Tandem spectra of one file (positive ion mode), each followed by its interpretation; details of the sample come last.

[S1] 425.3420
[149.096, 100] (C10H13O+)
[189.127, 49] (C13H17O+)
[425.343, 24] (C29H45O2+ (precursor))
[109.101, 15] (C8H13+)
[95.086, 13] (C7H11+)
[69.071, 12] (C5H9+)
[81.071, 12] (C6H9+)
[175.113, 10] (C12H15O+)
[203.143, 8] (C14H19O+)
[121.101, 8] (C9H13+)
[301.218, 7] (C20H29O2+)
[107.086, 6] (C8H11+)
[93.071, 6] (C7H9+)
[159.117, 6] (C12H15+)
[173.133, 6] (C13H17+)
[83.086, 6] (C6H11+)
[119.086, 5] (C9H11+)
[123.117, 5] (C9H15+)
[148.818, 5]
[153.128, 5] (C10H17O+)
[247.995, 4]
[57.071, 4] (C4H9+)
Result: [M+H]+ of C29H44O2; best candidate, uncertain: alpha-Tocotrienol, CC(C)=CCCC(C)=CCCC(C)=CCCC1(C)CCc2c(C)c(O)c(C)c(C)c2O1. Confidence 0.62. Retention time: 350 s.
Ranked candidates for C29H44O2 [M+H]+: alpha-Tocotrienol, CC(C)=CCCC(C)=CCCC(C)=CCCC1(C)CCc2c(C)c(O)c(C)c(C)c2O1 (0.62); something else (0.38)

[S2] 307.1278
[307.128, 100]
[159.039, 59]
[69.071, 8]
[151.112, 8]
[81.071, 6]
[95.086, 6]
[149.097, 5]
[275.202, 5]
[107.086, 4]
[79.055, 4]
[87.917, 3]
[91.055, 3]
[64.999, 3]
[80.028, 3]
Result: Fragments with one fitting formula: 151.112 C10H15O+, 149.097 C10H13O+, 107.086 C8H11+, 95.086 C7H11+, 91.055 C7H7+, 81.071 C6H9+, 79.055 C6H7+. Retention time: 351 s.

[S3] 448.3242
[75.027, 100] (C3H7S+)
[430.315, 44] (C27H44NOS+ loss of H2O)
[92.054, 31] (C3H10NS+)
[339.269, 16] (C24H35O+)
[321.259, 15] (C24H33+)
[448.325, 13] (C27H46NO2S+ (precursor))
[95.086, 12] (C7H11+)
[175.149, 12] (C13H19+)
[174.095, 12] (C8H16NOS+)
[149.133, 11] (C11H17+)
[93.070, 10] (C7H9+)
[161.132, 10] (C12H17+)
[201.165, 9] (C15H21+)
[431.318, 9]
[107.086, 8] (C8H11+)
[147.117, 8] (C11H15+)
[334.117, 8]
[119.086, 7] (C9H11+)
[105.071, 7] (C8H9+)
[225.163, 7] (C17H21+)
[121.102, 7] (C9H13+)
[135.117, 6] (C10H15+)
Result: C27H46NO2S+; most likely C27H47NO3S as [M+H-H2O]+. No structure assigned. This scan alone may not settle the call. Confidence 0.78. Retention time: 351 s.
Ranked candidates for C27H47NO3S [M+H-H2O]+: CSCCNC(=O)CCC(C)C1CCC2C3C(O)CC4CC(O)CCC4(C)C3CCC12C (0.17); CSCCNC(=O)CCC(C)C1CCC2C3CC(O)C4CC(O)CCC4(C)C3CCC12C (in silico) (0.08); something else (0.75)

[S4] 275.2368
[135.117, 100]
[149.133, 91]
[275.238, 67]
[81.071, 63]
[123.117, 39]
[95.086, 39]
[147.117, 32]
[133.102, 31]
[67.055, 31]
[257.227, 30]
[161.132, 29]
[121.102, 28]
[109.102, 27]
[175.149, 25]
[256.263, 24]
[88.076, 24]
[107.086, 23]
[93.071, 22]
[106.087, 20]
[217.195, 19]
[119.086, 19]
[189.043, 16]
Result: Mass differences fit H2O to 257.227. Fragments with one fitting formula: 161.132 C12H17+, 149.133 C11H17+, 147.117 C11H15+, 135.117 C10H15+, 133.102 C10H13+, 123.117 C9H15+, 121.102 C9H13+, 119.086 C9H11+, 109.102 C8H13+, 107.086 C8H11+, 95.086 C7H11+, 93.071 C7H9+, 81.071 C6H9+. Retention time: 352 s.

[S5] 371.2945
[371.295, 100] (C25H39O2+ (precursor))
[161.133, 54] (C12H17+)
[135.117, 33] (C10H15+)
[81.071, 31] (C6H9+)
[95.086, 31] (C7H11+)
[147.117, 28] (C11H15+)
[149.133, 28] (C11H17+)
[115.076, 25] (C6H11O2+)
[175.148, 24] (C13H19+)
[121.101, 23] (C9H13+)
[133.101, 23] (C10H13+)
[107.086, 22] (C8H11+)
[163.148, 21] (C12H19+)
[109.102, 20] (C8H13+)
[215.180, 19] (C16H23+)
[189.164, 18] (C14H21+)
[119.086, 18] (C9H11+)
[235.169, 18] (C15H23O2+)
[201.163, 14] (C15H21+)
[105.070, 13] (C8H9+)
[93.070, 13] (C7H9+)
[339.270, 11] (C24H35O+ loss of CH4O)
Result: Likely Methyl Deoxycholate, COC(=O)CCC(C)C1CCC2C3CCC4CC(O)CCC4(C)C3CC(O)C12C or a close isomer (C25H42O4, [M+H-2H2O]+). Confidence 0.84. Retention time: 357 s.
Ranked candidates: Methyl Deoxycholate, COC(=O)CCC(C)C1CCC2C3CCC4CC(O)CCC4(C)C3CC(O)C12C as [M+H-2H2O]+ (0.25); COC(=O)CCC(C)C1CCC2C3C(O)CC4CC(O)CCC4(C)C3CCC12C as [M+H-2H2O]+ (0.06); COC(=O)CCC(C)C1CCC2C3CCC4C=CCCC4(C)C3CC(O)C12C as [M+H-H2O]+ (0.05); COC(=O)CCC(C)C1CCC2C3CCC4CC(O)CCC4(C)C3C(O)CC12C as [M+H-2H2O]+ (0.05); CC(CCC(=O)O)C1(C)CCC2C3C(O)CC4CC(O)CCC4(C)C3CCC21C as [M+H-2H2O]+ (0.03); something else (0.56)

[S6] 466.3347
[75.027, 100] (C3H7S+)
[430.314, 94] (C27H44NOS+ loss of 2 H2O)
[92.053, 36] (C3H10NS+)
[339.268, 20] (C24H35O+)
[431.318, 15]
[321.258, 14] (C24H33+)
[215.180, 13] (C16H23+)
[448.324, 12] (C27H46NO2S+ loss of H2O)
[174.095, 12] (C8H16NOS+)
[107.086, 8] (C8H11+)
[147.117, 7] (C11H15+)
[161.133, 7] (C12H17+)
[121.101, 7] (C9H13+)
[135.117, 6] (C10H15+)
[213.164, 5] (C16H21+)
[229.195, 5] (C17H25+)
[201.164, 5] (C15H21+)
[81.070, 5] (C6H9+)
[229.159, 5] (C16H21O+)
[159.117, 5] (C12H15+)
[382.310, 5] (C26H40NO+ loss of CH8O2S)
[133.101, 5] (C10H13+)
Result: Tentatively CSCCNC(=O)CCC(C)C1CCC2C3CCC4CC(O)CCC4(C)C3CC(O)C12C or a related isomer (C27H47NO3S, [M+H]+). Confidence 0.52. Retention time: 357 s.
Ranked candidates for C27H47NO3S [M+H]+: CSCCNC(=O)CCC(C)C1CCC2C3CCC4CC(O)CCC4(C)C3CC(O)C12C (0.25); CSCCNC(=O)CCC(C)C1CCC2C3C(O)CC4CC(O)CCC4(C)C3CCC12C (0.19); something else (0.56)

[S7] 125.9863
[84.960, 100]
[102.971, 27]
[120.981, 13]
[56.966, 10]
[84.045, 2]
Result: Likely calcium adduct ion: CaC3H4NO2+. Confidence 0.65. Retention time: 358 s.

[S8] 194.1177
[194.118, 100] (C11H16NO2+ (precursor))
[135.044, 58] (C8H7O2+ loss of C3H9N)
[58.066, 15] (C3H8N+)
[138.067, 5]
[167.070, 3]
[135.116, 3] (C10H15+ loss of CHNO2)
[81.071, 3] (C6H9+)
[116.968, 2]
[136.048, 2]
[107.049, 2]
[95.050, 2]
[133.102, 2]
[175.169, 2]
[60.903, 1]
Result: [M]+ of C11H16NO2; best candidate, uncertain: (4-carboxyphenyl)methyl-trimethylazanium, C[N+](C)(C)Cc1ccc(C(=O)O)cc1. Confidence 0.56. Retention time: 358 s.
Ranked candidates for C11H16NO2 [M]+: (4-carboxyphenyl)methyl-trimethylazanium, C[N+](C)(C)Cc1ccc(C(=O)O)cc1 (0.56); (3-carboxyphenyl)methyl-trimethylazanium, C[N+](C)(C)Cc1cccc(C(=O)O)c1 (0.06); something else (0.38)

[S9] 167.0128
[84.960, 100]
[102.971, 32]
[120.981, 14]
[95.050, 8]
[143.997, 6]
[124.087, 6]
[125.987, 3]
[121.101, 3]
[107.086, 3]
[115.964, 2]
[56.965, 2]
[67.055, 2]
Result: Reads as inorganic or metal-containing ion. Confidence 0.80. Retention time: 360 s.

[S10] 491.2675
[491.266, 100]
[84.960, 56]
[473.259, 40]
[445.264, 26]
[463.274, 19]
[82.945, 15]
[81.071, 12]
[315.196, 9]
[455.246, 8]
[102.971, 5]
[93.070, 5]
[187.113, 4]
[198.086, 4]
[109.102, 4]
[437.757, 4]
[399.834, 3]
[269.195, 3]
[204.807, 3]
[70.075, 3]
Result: Mass differences fit H2O to 473.259, CO to 463.274, CH2O2 to 445.264. Fragments with one fitting formula: 109.102 C8H13+, 93.070 C7H9+, 81.071 C6H9+. Formula candidates: C26H45KO4P+ (75% of fragment height). Retention time: 363 s.

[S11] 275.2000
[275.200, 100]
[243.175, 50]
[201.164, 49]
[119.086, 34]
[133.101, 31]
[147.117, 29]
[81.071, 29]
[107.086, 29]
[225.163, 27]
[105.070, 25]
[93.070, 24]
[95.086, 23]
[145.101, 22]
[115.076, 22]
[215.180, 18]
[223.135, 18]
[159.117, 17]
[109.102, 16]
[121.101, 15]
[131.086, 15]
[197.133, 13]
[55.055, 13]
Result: Mass differences fit CH4O to 243.175, C2H4O2 to 215.180. Fragments with one fitting formula: 159.117 C12H15+, 147.117 C11H15+, 145.101 C11H13+, 131.086 C10H11+, 121.101 C9H13+, 119.086 C9H11+, 115.076 C6H11O2+, 109.102 C8H13+, 107.086 C8H11+, 105.070 C8H9+, 95.086 C7H11+, 93.070 C7H9+, 81.071 C6H9+. Retention time: 364 s.

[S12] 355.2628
[355.263, 100] (C24H35O2+ (precursor))
[315.196, 52]
[187.112, 39] (C13H15O+)
[159.116, 20] (C12H15+)
[147.117, 14] (C11H15+)
[145.101, 13] (C11H13+)
[185.133, 13] (C14H17+)
[95.086, 13] (C7H11+)
[199.148, 11] (C15H19+)
[173.133, 11] (C13H17+)
[133.101, 11] (C10H13+)
[161.133, 11] (C12H17+)
[81.070, 10] (C6H9+)
[105.070, 10] (C8H9+)
[175.148, 9] (C13H19+)
[135.118, 9] (C10H15+)
[93.070, 9] (C7H9+)
[121.102, 8] (C9H13+)
[119.086, 7] (C9H11+)
[337.253, 7] (C24H33O+ loss of H2O)
[109.102, 7] (C8H13+)
[123.117, 6] (C9H15+)
Result: C24H35O2+; most likely C24H38O4 as [M+H-2H2O]+. No structure assigned. Confidence 0.87. Retention time: 365 s.

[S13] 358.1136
[133.032, 100] (C5H9O2S+)
[87.045, 18] (C4H7O2+)
[279.093, 12] (C14H17NO3S+•)
[148.043, 11] (C5H10NO2S+)
[91.022, 9] (C3H7OS+)
[163.076, 7] (C10H11O2+)
[95.086, 7] (C7H11+)
[161.132, 7] (C12H17+)
[88.022, 7] (C3H6NS+)
[74.991, 6] (C2H3OS+)
[81.071, 6] (C6H9+)
[151.076, 6] (C9H11O2+)
[135.117, 6] (C10H15+)
[246.113, 6] (C14H16NO3+)
[133.102, 6] (C10H13+)
[147.117, 5] (C11H15+)
[109.102, 5] (C8H13+)
[339.268, 4]
[316.200, 4]
[119.086, 4] (C9H11+)
[134.028, 4] (C4H8NO2S+)
[188.116, 4]
Result: Tentative composition C16H24NO4S2+. Confidence 0.54. Retention time: 366 s.

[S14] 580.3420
[179.049, 100]
[162.022, 63] (C5H8NO3S+)
[81.071, 54] (C6H9+)
[76.022, 48] (C2H6NS+)
[95.086, 24] (C7H11+)
[308.091, 21] (C10H18N3O6S+)
[233.060, 18]
[93.070, 15] (C7H9+)
[121.102, 14] (C9H13+)
[144.012, 12] (C5H6NO2S+)
[149.133, 11] (C11H17+)
[107.086, 10] (C8H11+)
[109.102, 10] (C8H13+)
[69.071, 10] (C5H9+)
[137.133, 9] (C10H17+)
[123.117, 8] (C9H15+)
[221.164, 7] (C13H21N2O+)
[551.465, 7]
[116.017, 6] (C4H6NOS+)
[67.055, 6] (C5H7+)
[130.051, 6] (C5H8NO3+)
[372.927, 6]
Result: C30H50N3O6S+; most likely C30H49N3O6S as [M+H]+. No structure assigned. Confidence 0.88. Retention time: 368 s.
Ranked candidates for C30H49N3O6S [M+H]+: CC(C)=CCCC(C)=CCCC(C)=CCCC(C)=CCSCC(NC(=O)CCC(N)C(=O)O)C(=O)NCC(=O)O (0.47); CC(C)=CCCC(C)=CCCC(C)=CCCC(C)=CCNC(CCC(=O)NC(CS)C(=O)NCC(=O)O)C(=O)O (0.14); something else (0.39)

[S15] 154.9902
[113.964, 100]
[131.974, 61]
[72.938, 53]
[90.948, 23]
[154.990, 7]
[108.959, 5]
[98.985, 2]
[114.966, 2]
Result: Reads as inorganic or metal-containing ion. Confidence 0.80. Retention time: 368 s.

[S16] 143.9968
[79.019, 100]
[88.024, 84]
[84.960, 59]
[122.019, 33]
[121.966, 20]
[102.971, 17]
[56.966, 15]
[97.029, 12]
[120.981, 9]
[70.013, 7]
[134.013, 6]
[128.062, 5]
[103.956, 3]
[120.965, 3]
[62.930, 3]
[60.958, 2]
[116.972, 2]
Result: Fragments with one fitting formula: 97.029 C5H5O2+, 79.019 C5H3O+. Retention time: 371 s.

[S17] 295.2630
[245.226, 100] (C18H29+ loss of CH6O2)
[263.237, 78] (C18H31O+ loss of CH4O)
[69.071, 77] (C5H9+)
[83.086, 75] (C6H11+)
[95.086, 74] (C7H11+)
[81.071, 72] (C6H9+)
[97.102, 62] (C7H13+)
[109.102, 55] (C8H13+)
[133.101, 43] (C10H13+)
[147.117, 36] (C11H15+)
[121.101, 35] (C9H13+)
[67.055, 35] (C5H7+)
[123.117, 33] (C9H15+)
[149.133, 32] (C11H17+)
[135.117, 30] (C10H15+)
[111.117, 30] (C8H15+)
[107.086, 29] (C8H11+)
[161.133, 29] (C12H17+)
[55.055, 28] (C4H7+)
[93.070, 27] (C7H9+)
[119.086, 26] (C9H11+)
[163.148, 24] (C12H19+)
Result: Tentatively the lipid FA 18:1;O methyl ester (C19H36O3, [M+H-H2O]+). Confidence 0.66. Retention time: 374 s.

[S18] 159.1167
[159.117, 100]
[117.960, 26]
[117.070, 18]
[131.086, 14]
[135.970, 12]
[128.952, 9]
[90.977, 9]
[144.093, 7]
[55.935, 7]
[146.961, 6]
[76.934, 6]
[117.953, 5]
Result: Composition C12H15+; not identified further. This scan alone may not settle the call. Retention time: 376 s.

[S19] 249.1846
[249.185, 100] (C16H25O2+ (precursor))
[193.122, 56] (C12H17O2+ (*c1cc(C(C)=O)cc(C(C)(C)C)c1O))
[57.071, 19] (C4H9+ (*C(C)(C)C))
[67.055, 8] (C5H7+)
[137.060, 8] (C8H9O2+)
[107.086, 6] (C8H11+)
[183.866, 6]
[228.122, 6]
[124.086, 5]
[75.882, 5]
[50.913, 4]
Result: [M+H]+ of C16H24O2, probably 3',5'-Bis(tert-butyl)-4'-hydroxyacetophenone, CC(=O)c1cc(C(C)(C)C)c(O)c(C(C)(C)C)c1. Confidence 0.73. Retention time: 378 s.
Ranked candidates for C16H24O2 [M+H]+: 3',5'-Bis(tert-butyl)-4'-hydroxyacetophenone, CC(=O)c1cc(C(C)(C)C)c(O)c(C(C)(C)C)c1 (0.73); 1-(3,5-ditert-butyl-2-hydroxyphenyl)ethanone, CC(=O)c1cc(C(C)(C)C)cc(C(C)(C)C)c1O (0.03); 7-tert-butyl-2,2,8-trimethyl-3,4-dihydrochromen-6-ol, Cc1c2c(cc(O)c1C(C)(C)C)CCC(C)(C)O2 (0.03); something else (0.21)

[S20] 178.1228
[178.123, 100] (C11H16NO+ (precursor))
[119.049, 50] (C8H7O+ loss of C3H9N)
[58.066, 20] (C3H8N+)
[91.055, 17] (C7H7+ loss of C4H9NO)
[81.071, 11] (C6H9+ loss of C5H7NO)
[95.086, 10] (C7H11+ loss of C4H5NO)
[155.975, 9]
[172.952, 8]
[121.101, 7] (C9H13+ loss of C2H3NO)
[107.086, 4] (C8H11+ loss of C3H5NO)
[132.932, 4]
[155.071, 4]
[58.063, 3]
Result: C11H16NO+; most likely C11H16NO as [M]+. No structure assigned. Confidence 0.83. Retention time: 380 s.
Ranked candidates for C11H16NO [M]+: (2-formylphenyl)methyl-trimethylazanium, C[N+](C)(C)Cc1ccccc1C=O (0.35); trimethyl(phenacyl)azanium, C[N+](C)(C)CC(=O)c1ccccc1 (0.14); (3-formylphenyl)methyl-trimethylazanium, C[N+](C)(C)Cc1cccc(C=O)c1 (0.12); (4-formylphenyl)methyl-trimethylazanium, C[N+](C)(C)Cc1ccc(C=O)cc1 (0.10); something else (0.29)

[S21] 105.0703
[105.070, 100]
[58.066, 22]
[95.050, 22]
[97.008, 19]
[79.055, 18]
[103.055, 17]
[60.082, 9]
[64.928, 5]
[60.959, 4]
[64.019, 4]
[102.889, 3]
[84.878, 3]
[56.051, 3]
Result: Composition C8H9+; not identified further. This scan alone may not settle the call. Retention time: 380 s.

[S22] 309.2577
[309.258, 100] (C23H33+ (precursor))
[145.101, 40] (C11H13+)
[149.133, 19] (C11H17+)
[167.090, 12]
[215.180, 12] (C16H23+ loss of C7H10)
[95.086, 11] (C7H11+)
[81.071, 10] (C6H9+)
[107.086, 10] (C8H11+)
[201.164, 9] (C15H21+)
[199.148, 9] (C15H19+)
[227.180, 8] (C17H23+ loss of C6H10)
[105.071, 8] (C8H9+)
[121.101, 8] (C9H13+)
[67.055, 7] (C5H7+)
[147.117, 7] (C11H15+)
[109.102, 7] (C8H13+)
[93.070, 7] (C7H9+)
[213.164, 6] (C16H21+ loss of C7H12)
[119.085, 6] (C9H11+)
[83.086, 6] (C6H11+)
[277.217, 5]
[159.117, 5] (C12H15+)
Result: Tentative composition C23H33+. Confidence 0.58. Retention time: 381 s.

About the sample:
Sample origin: Rattus norvegicus
Instrument: Q Exactive
Preparation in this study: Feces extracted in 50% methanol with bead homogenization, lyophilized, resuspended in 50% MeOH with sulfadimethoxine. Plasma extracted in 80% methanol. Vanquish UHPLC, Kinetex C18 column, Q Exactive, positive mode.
Treatment: prebiotic diet (GOS and polydextrose)
Time: time point 2
Strain: Sprague Dawley
Latitude and longitude as deposited: 42.06 N, 87.67 W
Extract: methanol-water methanol-water (1:1)
Method: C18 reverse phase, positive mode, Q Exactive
Material: feces
Project: ONR Primary - Stool and Plasma
Tags: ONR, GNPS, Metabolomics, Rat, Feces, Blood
